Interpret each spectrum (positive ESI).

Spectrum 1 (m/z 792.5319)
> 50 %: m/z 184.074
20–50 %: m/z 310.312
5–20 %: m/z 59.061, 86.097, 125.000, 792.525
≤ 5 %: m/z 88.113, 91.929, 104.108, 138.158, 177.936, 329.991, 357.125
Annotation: Fragments with one fitting formula: 86.097 C5H12N+, 59.061 C2H7N2+. Formula: undetermined. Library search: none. Observed at 615 s.

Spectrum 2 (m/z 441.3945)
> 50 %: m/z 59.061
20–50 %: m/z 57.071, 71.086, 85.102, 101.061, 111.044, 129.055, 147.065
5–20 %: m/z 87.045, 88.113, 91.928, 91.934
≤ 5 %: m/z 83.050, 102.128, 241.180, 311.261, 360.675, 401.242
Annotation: Likely formula C27H52O4 ([M+H]+, ion C27H53O4+). Observed at 616 s.
Annotated peaks: 147.065 C6H11O4+; 129.055 C6H9O3+; 111.044 C6H7O2+; 101.061 C5H9O2+; 87.045 C4H7O2+; 85.102 C6H13+; 83.050 C5H7O+; 71.086 C5H11+; 57.071 C4H9+
Candidates for C27H52O4 [M+H]+, with the chance of each: CCCCCCCCCCCCCOC(=O)CCCCC(=O)OCCCCCCCC (in silico): 0.14; something else: 0.86

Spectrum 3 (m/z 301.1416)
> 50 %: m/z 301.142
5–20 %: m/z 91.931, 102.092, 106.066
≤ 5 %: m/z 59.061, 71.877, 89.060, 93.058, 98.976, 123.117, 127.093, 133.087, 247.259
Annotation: Fragments with one fitting formula: 123.117 C9H15+, 106.066 C7H8N+, 89.060 C4H9O2+, 59.061 C2H7N2+. Formula: undetermined. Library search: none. Observed at 617 s.

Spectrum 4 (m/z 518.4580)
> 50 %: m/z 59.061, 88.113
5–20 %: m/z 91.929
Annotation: Fragments with one fitting formula: 88.113 C5H14N+, 59.061 C2H7N2+. Formula: undetermined. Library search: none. Observed at 617 s.

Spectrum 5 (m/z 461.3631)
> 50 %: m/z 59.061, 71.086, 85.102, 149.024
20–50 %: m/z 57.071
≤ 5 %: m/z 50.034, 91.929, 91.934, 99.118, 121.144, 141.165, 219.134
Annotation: The ion is C29H49O4+. Observed at 619 s.
Annotated peaks: 149.024 C8H5O3+; 99.118 C7H15+; 85.102 C6H13+; 71.086 C5H11+; 57.071 C4H9+

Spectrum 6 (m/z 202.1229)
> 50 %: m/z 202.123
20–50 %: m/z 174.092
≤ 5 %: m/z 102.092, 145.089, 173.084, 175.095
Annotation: Tentatively 6-ethoxy-2,4-dimethylquinoline, CCOc1ccc2nc(C)cc(C)c2c1 (C13H15NO, [M+H]+). Likely class: Quinolines and derivatives. Observed at 623 s.
Annotated peaks: 202.123 precursor; 174.092 C11H12NO+ (C2H4 lost)
Candidates for C13H15NO [M+H]+, with the chance of each: 6-ethoxy-2,4-dimethylquinoline, CCOc1ccc2nc(C)cc(C)c2c1: 0.67; something else: 0.33

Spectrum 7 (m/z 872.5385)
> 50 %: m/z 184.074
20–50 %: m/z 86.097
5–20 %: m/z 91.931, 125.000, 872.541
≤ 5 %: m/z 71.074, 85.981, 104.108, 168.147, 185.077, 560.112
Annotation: Ion formula probably C47H80NNaO10P+. Another ion of the same compound would help confirm this. Observed at 623 s.
Annotated peaks: 872.541 precursor; 86.097 C5H12N+

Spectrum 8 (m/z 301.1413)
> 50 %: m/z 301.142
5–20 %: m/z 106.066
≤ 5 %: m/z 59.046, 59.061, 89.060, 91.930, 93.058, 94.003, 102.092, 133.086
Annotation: Fragments with one fitting formula: 106.066 C7H8N+, 89.060 C4H9O2+, 59.061 C2H7N2+. Formula: undetermined. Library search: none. Observed at 626 s.

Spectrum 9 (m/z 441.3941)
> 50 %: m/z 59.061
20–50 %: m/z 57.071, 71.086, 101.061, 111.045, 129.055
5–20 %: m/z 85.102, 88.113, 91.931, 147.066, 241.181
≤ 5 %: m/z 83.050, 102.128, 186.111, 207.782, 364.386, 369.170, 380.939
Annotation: Likely formula C27H52O4 ([M+H]+, ion C27H53O4+). Likely class: Fatty Acyls. Observed at 626 s.
Annotated peaks: 241.181 C14H25O3+; 147.066 C6H11O4+; 129.055 C6H9O3+; 111.045 C6H7O2+; 101.061 C5H9O2+; 85.102 C6H13+; 71.086 C5H11+; 57.071 C4H9+
Candidates for C27H52O4 [M+H]+, with the chance of each: CCCCCCCCCCCCCOC(=O)CCCCC(=O)OCCCCCCCC (in silico): 0.14; something else: 0.86

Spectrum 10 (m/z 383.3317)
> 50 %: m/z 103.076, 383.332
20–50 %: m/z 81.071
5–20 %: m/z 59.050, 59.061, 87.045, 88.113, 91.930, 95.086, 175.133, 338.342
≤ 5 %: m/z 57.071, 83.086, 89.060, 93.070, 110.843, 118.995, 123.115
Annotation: Ion formula probably C27H43O+. The call may need more than this one scan. Observed at 628 s.

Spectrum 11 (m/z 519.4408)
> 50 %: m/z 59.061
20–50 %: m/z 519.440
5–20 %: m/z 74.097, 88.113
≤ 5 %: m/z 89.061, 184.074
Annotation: The ion is C31H60NaO4+. Another ion of the same compound would help confirm this. Some main peaks are unassigned, so the spectrum may be mixed. Observed at 628 s.

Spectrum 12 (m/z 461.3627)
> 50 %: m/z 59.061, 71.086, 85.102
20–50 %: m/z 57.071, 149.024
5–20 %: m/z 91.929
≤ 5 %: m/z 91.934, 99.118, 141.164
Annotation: The ion is C29H49O4+. Likely class: Benzene and substituted derivatives. Observed at 629 s.
Annotated peaks: 149.024 C8H5O3+; 85.102 C6H13+; 71.086 C5H11+; 57.071 C4H9+

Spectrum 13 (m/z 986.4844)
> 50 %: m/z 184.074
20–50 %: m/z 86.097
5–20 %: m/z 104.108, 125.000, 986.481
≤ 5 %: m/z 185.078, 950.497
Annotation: Fragments with one fitting formula: 104.108 C5H14NO+, 86.097 C5H12N+. Formula: undetermined. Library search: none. Observed at 634 s.

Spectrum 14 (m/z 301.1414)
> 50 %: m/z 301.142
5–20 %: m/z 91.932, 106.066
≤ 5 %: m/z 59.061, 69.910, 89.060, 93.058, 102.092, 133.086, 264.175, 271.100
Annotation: Fragments with one fitting formula: 106.066 C7H8N+, 89.060 C4H9O2+, 59.061 C2H7N2+. Formula: undetermined. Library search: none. Observed at 635 s.

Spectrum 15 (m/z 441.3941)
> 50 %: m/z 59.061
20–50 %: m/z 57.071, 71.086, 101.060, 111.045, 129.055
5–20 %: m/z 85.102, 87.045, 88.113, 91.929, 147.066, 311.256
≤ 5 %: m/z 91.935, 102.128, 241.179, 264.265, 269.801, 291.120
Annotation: Likely formula C27H52O4 ([M+H]+, ion C27H53O4+). Likely class: Fatty Acyls. Observed at 636 s.
Annotated peaks: 147.066 C6H11O4+; 129.055 C6H9O3+; 111.045 C6H7O2+; 101.060 C5H9O2+; 87.045 C4H7O2+; 85.102 C6H13+; 71.086 C5H11+; 57.071 C4H9+
Candidates for C27H52O4 [M+H]+, with the chance of each: CCCCCCCCCCCCCOC(=O)CCCCC(=O)OCCCCCCCC (in silico): 0.14; something else: 0.86

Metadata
Source: Homo sapiens
Mass spectrometer: Q-Exactive
Preparation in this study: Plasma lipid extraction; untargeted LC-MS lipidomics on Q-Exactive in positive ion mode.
Material: plasma
Method: positive mode LC-MS, Q-Exactive
Clinical group: normal control
Data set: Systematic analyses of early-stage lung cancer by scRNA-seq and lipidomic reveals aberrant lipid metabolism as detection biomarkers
